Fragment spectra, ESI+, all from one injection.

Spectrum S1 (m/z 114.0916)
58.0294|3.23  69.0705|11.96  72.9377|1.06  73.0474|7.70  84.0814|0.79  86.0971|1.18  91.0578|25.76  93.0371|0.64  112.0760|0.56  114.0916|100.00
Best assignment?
Assigned ions: 86.0971 C5H12N+, 69.0705 C5H9+, 58.0294 C2H4NO+. Likely formula C6H11NO ([M+H]+, ion C6H12NO+). RT = 622 s

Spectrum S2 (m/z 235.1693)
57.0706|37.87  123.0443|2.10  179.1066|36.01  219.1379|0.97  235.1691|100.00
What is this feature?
Fragment formulas: 179.1066 C11H15O2+, 57.0706 C4H9+. Likely 3,5-Ditert-butyl-4-hydroxybenzaldehyde, CC(C)(C)c1cc(C=O)cc(C(C)(C)C)c1O (C15H22O2, [M+H]+). Estimated probability 0.72. RT = 631 s.
Possible structures for C15H22O2 [M+H]+ (probability): 3,5-Ditert-butyl-4-hydroxybenzaldehyde, CC(C)(C)c1cc(C=O)cc(C(C)(C)C)c1O: 72%; 3,5-Di-tert-butylsalicylaldehyde, CC(C)(C)c1cc(C=O)c(O)c(C(C)(C)C)c1: 6%; something else: 22%

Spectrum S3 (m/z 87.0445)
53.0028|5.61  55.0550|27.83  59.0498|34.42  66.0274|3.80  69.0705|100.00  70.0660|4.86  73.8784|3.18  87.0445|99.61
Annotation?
Losses from the precursor: CO to 59.0498. RT = 637 s

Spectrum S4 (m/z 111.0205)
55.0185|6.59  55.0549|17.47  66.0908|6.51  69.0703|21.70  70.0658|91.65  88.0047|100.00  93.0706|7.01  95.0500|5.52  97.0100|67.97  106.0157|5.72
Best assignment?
No annotation. RT = 639 s

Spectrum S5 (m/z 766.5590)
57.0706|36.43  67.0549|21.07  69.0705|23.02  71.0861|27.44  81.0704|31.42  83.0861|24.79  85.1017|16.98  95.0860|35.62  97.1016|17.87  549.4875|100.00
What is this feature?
Assigned ions: 549.4875 C35H65O4+, 57.0706 C4H9+. Ion formula probably C40H81NO10P+. Estimated probability 0.67. RT = 640 s

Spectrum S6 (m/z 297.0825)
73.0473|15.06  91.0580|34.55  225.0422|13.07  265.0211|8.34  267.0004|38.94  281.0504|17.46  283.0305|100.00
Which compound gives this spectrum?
Reads as iron adduct ion (FeC10H25O4S+). Estimated probability 0.68. RT = 643 s

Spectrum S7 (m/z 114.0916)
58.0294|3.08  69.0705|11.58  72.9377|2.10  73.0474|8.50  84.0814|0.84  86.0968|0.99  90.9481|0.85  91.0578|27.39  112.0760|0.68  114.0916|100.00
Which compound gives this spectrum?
Main product ions: 69.0705 C5H9+, 58.0294 C2H4NO+. Likely formula C6H11NO ([M+H]+, ion C6H12NO+). RT = 649 s

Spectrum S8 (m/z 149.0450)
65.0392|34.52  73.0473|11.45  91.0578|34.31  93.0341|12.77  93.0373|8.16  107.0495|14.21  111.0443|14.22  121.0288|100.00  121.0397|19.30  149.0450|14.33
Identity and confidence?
Fragments with one fitting formula: 111.0443 C6H7O2+. RT = 652 s

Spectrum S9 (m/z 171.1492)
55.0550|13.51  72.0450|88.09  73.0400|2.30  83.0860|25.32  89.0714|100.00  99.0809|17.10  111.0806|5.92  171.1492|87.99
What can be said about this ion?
Main product ions: 99.0809 C6H11O+, 89.0714 C3H9N2O+, 83.0860 C6H11+, 72.0450 C3H6NO+. Likely formula C9H18N2O ([M+H]+, ion C9H19N2O+). Estimated probability 0.89. RT = 654 s.
Possible structures for C9H18N2O [M+H]+ (probability): 3-Cyclohexyl-1,1-dimethylurea, CN(C)C(=O)NC1CCCCC1: 28%; something else: 72%

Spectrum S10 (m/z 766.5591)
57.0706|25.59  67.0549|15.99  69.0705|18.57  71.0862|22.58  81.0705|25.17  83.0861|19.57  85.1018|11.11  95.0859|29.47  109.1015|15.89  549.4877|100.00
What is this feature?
Fragment formulas: 549.4877 C35H65O4+, 95.0859 C7H11+, 83.0861 C6H11+, 81.0705 C6H9+, 71.0862 C5H11+, 57.0706 C4H9+. Ion formula probably C40H81NO10P+. Estimated probability 0.67. RT = 662 s

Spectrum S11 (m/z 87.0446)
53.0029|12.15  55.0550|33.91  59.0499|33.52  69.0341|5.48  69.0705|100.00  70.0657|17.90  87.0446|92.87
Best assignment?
Losses from the precursor: CO to 59.0499. RT = 667 s

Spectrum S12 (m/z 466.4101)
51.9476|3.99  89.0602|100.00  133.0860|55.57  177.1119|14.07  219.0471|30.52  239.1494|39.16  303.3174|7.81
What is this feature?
Likely formula C25H52O6 ([M+NH4]+, ion C25H56NO6+). This scan alone may not settle the call. Estimated probability 0.83. RT = 668 s.
Possible structures for C25H52O6 [M+NH4]+ (probability): CCCCCCCCCCCCCCCOCCOCCOCCOCCOCCO: 24%; CCCCCCCCCCCCCC(C)OCCOCCOCCOCCOCCO (in silico): 5%; something else: 71%

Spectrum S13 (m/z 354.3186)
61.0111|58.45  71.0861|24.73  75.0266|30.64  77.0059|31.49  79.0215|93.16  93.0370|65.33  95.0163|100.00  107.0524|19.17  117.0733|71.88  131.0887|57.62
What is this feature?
Fragments with one fitting formula: 71.0861 C5H11+. RT = 671 s

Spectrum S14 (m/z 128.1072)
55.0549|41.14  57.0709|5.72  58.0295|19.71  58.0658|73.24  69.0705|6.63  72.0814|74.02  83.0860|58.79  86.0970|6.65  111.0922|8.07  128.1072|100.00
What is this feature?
Main product ions: 83.0860 C6H11+, 72.0814 C4H10N+, 58.0658 C3H8N+. Likely formula C7H13NO ([M+H]+, ion C7H14NO+). Estimated probability 0.73. RT = 671 s

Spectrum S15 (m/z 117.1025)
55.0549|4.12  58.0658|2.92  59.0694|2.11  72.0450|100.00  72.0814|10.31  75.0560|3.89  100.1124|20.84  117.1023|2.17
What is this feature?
Fragments: 72.0814 C4H10N+, 72.0450 C3H6NO+. Likely formula C5H12N2O ([M+H]+, ion C5H13N2O+). Estimated probability 0.87. RT = 702 s

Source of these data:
MS platform: Q Exactive HF
Preparation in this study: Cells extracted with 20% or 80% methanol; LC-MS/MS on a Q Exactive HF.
Medium: LB
Run type: medium control
Extract: 20% methanol
Dataset: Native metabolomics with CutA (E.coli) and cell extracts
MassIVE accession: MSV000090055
